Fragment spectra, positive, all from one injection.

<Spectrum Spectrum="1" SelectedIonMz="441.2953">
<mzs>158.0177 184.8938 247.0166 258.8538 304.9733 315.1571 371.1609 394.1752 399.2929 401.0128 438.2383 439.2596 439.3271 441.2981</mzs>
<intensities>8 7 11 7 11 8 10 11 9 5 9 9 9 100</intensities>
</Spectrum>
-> Best ion formula, uncertain: C26H42NaO4+. Another ion of the same compound would help confirm this. RT 13.5 min.

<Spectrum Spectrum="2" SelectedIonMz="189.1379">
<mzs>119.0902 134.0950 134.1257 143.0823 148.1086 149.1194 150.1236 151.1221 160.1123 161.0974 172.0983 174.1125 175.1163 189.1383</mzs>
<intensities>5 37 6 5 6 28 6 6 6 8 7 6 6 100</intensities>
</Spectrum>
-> Ion formula C12H17N2+; adduct and structure open. A better scan would help confirm this. RT 14.4 min.

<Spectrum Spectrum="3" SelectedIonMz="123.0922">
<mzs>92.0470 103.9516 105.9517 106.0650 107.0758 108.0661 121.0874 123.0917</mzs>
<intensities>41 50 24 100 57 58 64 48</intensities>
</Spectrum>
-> Ion formula C7H11N2+; adduct and structure open. A better scan would help confirm this. RT 14.3 min.

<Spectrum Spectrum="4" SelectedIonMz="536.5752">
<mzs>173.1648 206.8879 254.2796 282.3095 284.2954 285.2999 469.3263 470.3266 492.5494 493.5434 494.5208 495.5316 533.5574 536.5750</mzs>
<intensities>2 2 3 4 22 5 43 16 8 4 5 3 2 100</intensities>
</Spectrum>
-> Best ion formula, uncertain: C36H74NO+. A better scan would help confirm this. RT 14.1 min.

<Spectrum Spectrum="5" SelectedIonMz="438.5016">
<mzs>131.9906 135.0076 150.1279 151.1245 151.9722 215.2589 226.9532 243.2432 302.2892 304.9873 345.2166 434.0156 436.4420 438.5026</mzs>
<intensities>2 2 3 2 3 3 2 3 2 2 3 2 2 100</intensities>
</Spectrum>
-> Best ion formula, uncertain: C30H64N+. A better scan would help confirm this. RT 14.5 min.

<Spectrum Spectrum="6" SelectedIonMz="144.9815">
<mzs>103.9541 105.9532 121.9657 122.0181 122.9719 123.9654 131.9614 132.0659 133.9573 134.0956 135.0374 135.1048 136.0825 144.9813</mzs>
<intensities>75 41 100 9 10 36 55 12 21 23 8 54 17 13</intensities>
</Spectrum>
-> Likely inorganic or metal-containing ion. Confidence 0.80. RT 13.6 min.

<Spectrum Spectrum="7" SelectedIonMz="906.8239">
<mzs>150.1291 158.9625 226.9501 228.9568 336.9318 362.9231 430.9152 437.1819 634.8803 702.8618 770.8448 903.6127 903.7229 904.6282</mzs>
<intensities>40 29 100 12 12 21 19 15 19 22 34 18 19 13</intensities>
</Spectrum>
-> Low-mass fragments fit 150.1291 C10H16N+. RT 14.5 min.

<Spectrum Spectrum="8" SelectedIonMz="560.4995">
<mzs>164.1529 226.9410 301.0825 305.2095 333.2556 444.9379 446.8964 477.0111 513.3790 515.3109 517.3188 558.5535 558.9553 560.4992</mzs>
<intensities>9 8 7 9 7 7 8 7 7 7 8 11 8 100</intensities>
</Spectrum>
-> Best ion formula, uncertain: C34H67NNaO3+. Another ion of the same compound would help confirm this. RT 13.7 min.

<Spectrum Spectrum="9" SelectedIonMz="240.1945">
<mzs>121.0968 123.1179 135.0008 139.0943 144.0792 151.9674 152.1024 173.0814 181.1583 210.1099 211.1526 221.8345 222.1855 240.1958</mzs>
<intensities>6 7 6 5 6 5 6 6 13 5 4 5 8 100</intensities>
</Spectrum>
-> Best ion formula, uncertain: C14H26NO2+. A better scan would help confirm this. RT 14.5 min.

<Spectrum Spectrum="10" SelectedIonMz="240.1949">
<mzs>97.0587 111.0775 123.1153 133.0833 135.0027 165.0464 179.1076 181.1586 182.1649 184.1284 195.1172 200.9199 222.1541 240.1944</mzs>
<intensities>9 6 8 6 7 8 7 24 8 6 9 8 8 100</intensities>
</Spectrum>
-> Best ion formula, uncertain: C14H26NO2+. A better scan would help confirm this. RT 14.0 min.

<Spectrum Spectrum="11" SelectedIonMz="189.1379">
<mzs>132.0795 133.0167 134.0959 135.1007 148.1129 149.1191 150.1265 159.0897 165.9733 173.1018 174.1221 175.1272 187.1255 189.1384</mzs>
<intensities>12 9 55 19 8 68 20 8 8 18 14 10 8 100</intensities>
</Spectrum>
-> Ion formula C12H17N2+; adduct and structure open. A better scan would help confirm this. Confidence 0.97. RT 13.9 min.
Peaks: 132.0795 C9H10N+ loss of C3H7N | 134.0959 C9H12N+ loss of C3H5N | 148.1129 C10H14N+ loss of C2H3N | 150.1265 C10H16N+ loss of C2HN | 159.0897 C10H11N2+ loss of C2H6 | 189.1384 C12H17N2+ (precursor)

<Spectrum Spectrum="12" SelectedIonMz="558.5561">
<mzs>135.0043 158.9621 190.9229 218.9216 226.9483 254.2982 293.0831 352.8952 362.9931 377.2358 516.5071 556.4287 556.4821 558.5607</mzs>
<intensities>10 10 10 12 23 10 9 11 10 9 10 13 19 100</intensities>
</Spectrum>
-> Best ion formula, uncertain: C36H73NNaO+. Another ion of the same compound would help confirm this. RT 14.2 min.

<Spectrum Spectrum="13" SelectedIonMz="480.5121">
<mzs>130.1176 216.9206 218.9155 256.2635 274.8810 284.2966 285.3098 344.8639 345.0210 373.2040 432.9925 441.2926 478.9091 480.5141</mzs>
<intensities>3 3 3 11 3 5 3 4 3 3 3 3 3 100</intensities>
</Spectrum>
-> Best ion formula, uncertain: C32H66NO+. A better scan would help confirm this. RT 13.5 min.

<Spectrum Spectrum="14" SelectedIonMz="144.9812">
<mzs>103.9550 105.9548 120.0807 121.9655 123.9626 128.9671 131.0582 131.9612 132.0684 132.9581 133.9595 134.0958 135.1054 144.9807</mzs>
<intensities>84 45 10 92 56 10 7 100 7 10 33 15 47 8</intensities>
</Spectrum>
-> Likely inorganic or metal-containing ion. Confidence 0.80. RT 14.4 min.

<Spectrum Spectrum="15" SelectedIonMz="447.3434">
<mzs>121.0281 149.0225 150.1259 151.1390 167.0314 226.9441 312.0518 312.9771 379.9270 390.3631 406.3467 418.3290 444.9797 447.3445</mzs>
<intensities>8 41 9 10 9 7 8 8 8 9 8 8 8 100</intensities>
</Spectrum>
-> Best ion formula, uncertain: C28H47O4+. A better scan would help confirm this. RT 14.1 min.

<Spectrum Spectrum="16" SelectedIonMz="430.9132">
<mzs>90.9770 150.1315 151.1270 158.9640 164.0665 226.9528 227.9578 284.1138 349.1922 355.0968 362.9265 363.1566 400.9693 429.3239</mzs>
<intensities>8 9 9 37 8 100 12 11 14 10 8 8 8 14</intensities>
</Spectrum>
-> Likely inorganic or metal-containing ion. A better scan would help confirm this. Confidence 0.73. RT 14.4 min.

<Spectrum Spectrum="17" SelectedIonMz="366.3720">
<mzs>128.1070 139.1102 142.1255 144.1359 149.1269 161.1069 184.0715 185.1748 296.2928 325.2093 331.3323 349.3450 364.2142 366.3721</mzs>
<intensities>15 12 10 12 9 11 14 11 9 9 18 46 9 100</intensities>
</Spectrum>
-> Ion formula C24H48NO+; adduct and structure open. A better scan would help confirm this. RT 13.9 min.

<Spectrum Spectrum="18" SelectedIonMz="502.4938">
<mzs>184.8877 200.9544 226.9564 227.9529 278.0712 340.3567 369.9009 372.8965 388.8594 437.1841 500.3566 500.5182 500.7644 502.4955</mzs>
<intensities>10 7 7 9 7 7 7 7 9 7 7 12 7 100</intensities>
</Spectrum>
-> Best ion formula, uncertain: C32H65NNaO+. Another ion of the same compound would help confirm this. RT 13.5 min.

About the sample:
Sample origin: Streptococcus pneumoniae
Acquired on: maXis
Material: biofilm extract
Study: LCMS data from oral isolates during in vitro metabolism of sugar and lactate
